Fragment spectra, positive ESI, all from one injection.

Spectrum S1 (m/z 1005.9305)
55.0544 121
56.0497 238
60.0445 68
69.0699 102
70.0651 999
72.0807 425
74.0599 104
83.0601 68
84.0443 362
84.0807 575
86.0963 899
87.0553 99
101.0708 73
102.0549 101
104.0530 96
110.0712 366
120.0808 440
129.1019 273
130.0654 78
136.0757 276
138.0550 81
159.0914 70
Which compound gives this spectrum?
Low-mass fragments fit 159.0914 C10H11N2+, 138.0550 C7H8NO2+, 136.0757 C8H10NO+, 130.0654 C9H8N+, 120.0808 C8H10N+, 110.0712 C5H8N3+, 102.0549 C4H8NO2+, 101.0708 C4H9N2O+, 87.0553 C3H7N2O+, 86.0963 C5H12N+, 84.0807 C5H10N+, 84.0443 C4H6NO+, 83.0601 C4H7N2+, 74.0599 C3H8NO+, 72.0807 C4H10N+, 70.0651 C4H8N+, 69.0699 C5H9+, 60.0445 C2H6NO+, 56.0497 C3H6N+, 55.0544 C4H7+. RT = 5.5 min

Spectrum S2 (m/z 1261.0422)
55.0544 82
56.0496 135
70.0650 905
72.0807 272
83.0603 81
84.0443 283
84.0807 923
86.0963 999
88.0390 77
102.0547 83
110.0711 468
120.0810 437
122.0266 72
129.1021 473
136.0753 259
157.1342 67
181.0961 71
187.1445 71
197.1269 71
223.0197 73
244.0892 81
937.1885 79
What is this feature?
Low-mass fragments fit 129.1021 C6H13N2O+, 120.0810 C8H10N+, 110.0711 C5H8N3+, 102.0547 C4H8NO2+, 88.0390 C3H6NO2+, 86.0963 C5H12N+, 84.0807 C5H10N+, 84.0443 C4H6NO+, 83.0603 C4H7N2+, 72.0807 C4H10N+, 70.0650 C4H8N+, 56.0496 C3H6N+, 55.0544 C4H7+. RT = 5.7 min

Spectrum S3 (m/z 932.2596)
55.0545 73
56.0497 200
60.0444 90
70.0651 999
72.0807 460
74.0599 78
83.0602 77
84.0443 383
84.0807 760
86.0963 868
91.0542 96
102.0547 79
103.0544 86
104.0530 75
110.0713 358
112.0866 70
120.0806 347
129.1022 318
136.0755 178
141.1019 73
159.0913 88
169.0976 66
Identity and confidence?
Low-mass fragments fit 159.0913 C10H11N2+, 136.0755 C8H10NO+, 129.1022 C6H13N2O+, 120.0806 C8H10N+, 112.0866 C5H10N3+, 110.0713 C5H8N3+, 103.0544 C8H7+, 102.0547 C4H8NO2+, 91.0542 C7H7+, 86.0963 C5H12N+, 84.0807 C5H10N+, 84.0443 C4H6NO+, 83.0602 C4H7N2+, 74.0599 C3H8NO+, 72.0807 C4H10N+, 70.0651 C4H8N+, 60.0444 C2H6NO+, 56.0497 C3H6N+, 55.0545 C4H7+. RT = 5.5 min

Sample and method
Organism: Mus musculus
Instrument: Q Exactive
Data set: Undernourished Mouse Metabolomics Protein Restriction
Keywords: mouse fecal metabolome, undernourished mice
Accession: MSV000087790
